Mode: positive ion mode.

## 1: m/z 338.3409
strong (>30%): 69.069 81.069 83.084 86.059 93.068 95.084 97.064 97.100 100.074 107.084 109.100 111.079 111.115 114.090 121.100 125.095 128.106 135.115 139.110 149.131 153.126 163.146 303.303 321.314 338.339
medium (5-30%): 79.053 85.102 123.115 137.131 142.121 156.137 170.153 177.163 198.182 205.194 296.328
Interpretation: Likely formula C22H43NO ([M+H]+, ion C22H44NO+). Class: Fatty Acyls. (p = 0.97). Elutes at 9.3 min.
Assigned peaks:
- 69.069 C5H9+
- 79.053 C6H7+
- 81.069 C6H9+
- 83.084 C6H11+
- 86.059 C4H8NO+
- 93.068 C7H9+
- 95.084 C7H11+
- 97.064 C6H9O+
- 97.100 C7H13+
- 100.074 C5H10NO+
- 107.084 C8H11+
- 109.100 C8H13+
- 111.079 C7H11O+
- 111.115 C8H15+
- 114.090 C6H12NO+
- 121.100 C9H13+
- 123.115 C9H15+
- 125.095 C8H13O+
- 128.106 C7H14NO+
- 135.115 C10H15+
- 137.131 C10H17+
- 139.110 C9H15O+
- 142.121 C8H16NO+
- 149.131 C11H17+
- 153.126 C10H17O+
- 156.137 C9H18NO+
- 163.146 C12H19+
- 170.153 C10H20NO+
- 177.163 C13H21+
- 198.182 C12H24NO+
- 296.328 C20H42N+ loss of C2H2O
- 338.339 C22H44NO+ (precursor)

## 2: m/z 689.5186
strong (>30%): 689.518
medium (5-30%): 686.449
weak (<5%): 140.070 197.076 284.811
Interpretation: Likely inorganic or metal-containing ion. This scan alone may not settle the call. (p = 0.61). Elutes at 9.3 min.

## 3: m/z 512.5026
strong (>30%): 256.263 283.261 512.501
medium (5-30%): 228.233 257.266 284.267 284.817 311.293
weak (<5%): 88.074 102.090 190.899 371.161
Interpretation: Ion formula C32H66NO3+; adduct and structure open. This scan alone may not settle the call. Elutes at 9.4 min.

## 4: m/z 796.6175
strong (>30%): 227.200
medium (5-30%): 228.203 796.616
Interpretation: Best ion formula, uncertain: C42H86NO12+. This scan alone may not settle the call. Elutes at 9.8 min.

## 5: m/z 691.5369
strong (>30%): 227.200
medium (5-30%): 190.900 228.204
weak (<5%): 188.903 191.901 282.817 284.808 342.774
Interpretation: Best ion formula, uncertain: C38H75O10+. This ion alone may not settle the call. Elutes at 9.9 min.

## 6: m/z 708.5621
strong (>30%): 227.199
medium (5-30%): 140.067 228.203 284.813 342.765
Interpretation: Likely formula C38H74O10 ([M+NH4]+, ion C38H78NO10+). This scan alone may not settle the call. (p = 0.89). Elutes at 9.9 min.
Candidates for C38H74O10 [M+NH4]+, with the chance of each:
- CCCCCCCCCCCC(=O)OCCOCCOCCOCCOCCOCCOCCOC(=O)CCCCCCCCCCC 0.39
- not listed 0.61
Assigned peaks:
- 227.199 C14H27O2+

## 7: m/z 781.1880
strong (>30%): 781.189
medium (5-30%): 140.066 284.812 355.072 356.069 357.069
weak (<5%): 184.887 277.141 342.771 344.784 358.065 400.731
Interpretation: Likely siloxane background ion. This scan alone may not settle the call. (p = 0.93). Elutes at 9.9 min.

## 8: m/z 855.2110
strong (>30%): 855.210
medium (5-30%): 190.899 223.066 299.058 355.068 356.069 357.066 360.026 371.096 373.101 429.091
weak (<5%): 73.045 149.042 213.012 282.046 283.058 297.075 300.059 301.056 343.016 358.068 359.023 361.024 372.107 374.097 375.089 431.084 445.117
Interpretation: Likely siloxane background ion. (p = 0.95). Elutes at 10.4 min.

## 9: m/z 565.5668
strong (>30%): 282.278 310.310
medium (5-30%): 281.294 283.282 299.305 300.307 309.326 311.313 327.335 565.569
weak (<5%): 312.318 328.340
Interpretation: Best ion formula, uncertain: C36H73N2O2+. This spectrum alone may not be enough to confirm it. Elutes at 10.4 min.

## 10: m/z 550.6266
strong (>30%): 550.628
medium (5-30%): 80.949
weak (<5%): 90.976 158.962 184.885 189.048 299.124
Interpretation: Likely inorganic or metal-containing ion. (p = 0.80). Elutes at 10.8 min.

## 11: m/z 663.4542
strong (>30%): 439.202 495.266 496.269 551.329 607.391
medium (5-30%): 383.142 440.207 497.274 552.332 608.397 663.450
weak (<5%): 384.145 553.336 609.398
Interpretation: Ion formula C42H64O4P+; adduct and structure open. This scan alone may not settle the call. Elutes at 11.1 min.

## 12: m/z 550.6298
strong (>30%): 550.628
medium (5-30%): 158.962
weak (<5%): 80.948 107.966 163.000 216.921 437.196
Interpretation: Likely inorganic or metal-containing ion. (p = 0.65). Elutes at 11.4 min.

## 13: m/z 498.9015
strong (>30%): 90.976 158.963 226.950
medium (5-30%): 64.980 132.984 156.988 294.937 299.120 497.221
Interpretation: Likely salt cluster ion: C7H3O10F6Na6+. (p = 0.96). Elutes at 11.7 min.

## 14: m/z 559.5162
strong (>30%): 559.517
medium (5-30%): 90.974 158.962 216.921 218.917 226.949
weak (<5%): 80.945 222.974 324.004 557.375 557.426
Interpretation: Likely inorganic or metal-containing ion. (p = 0.80). Elutes at 11.7 min.

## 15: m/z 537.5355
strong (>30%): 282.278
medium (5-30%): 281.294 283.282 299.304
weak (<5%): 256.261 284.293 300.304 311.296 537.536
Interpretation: Best ion formula, uncertain: C34H69N2O2+. This scan alone may not settle the call. Elutes at 11.8 min.

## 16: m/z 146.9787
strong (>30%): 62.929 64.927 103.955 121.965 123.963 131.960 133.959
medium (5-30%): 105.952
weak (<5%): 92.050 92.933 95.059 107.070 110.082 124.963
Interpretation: Likely inorganic or metal-containing ion. (p = 0.80). Elutes at 12.2 min.

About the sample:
Source given for the study: Marine Sediment
Acquired on: impact
Study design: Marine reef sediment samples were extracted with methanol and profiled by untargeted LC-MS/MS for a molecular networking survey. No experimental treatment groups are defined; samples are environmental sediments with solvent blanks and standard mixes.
Sample: material: marine reef sediment; method: C18 RP-UHPLC, positive mode, Bruker maXis Impact; extract: 50% methanol
Dataset: SEED Sediment Samples Dec 2018
Repository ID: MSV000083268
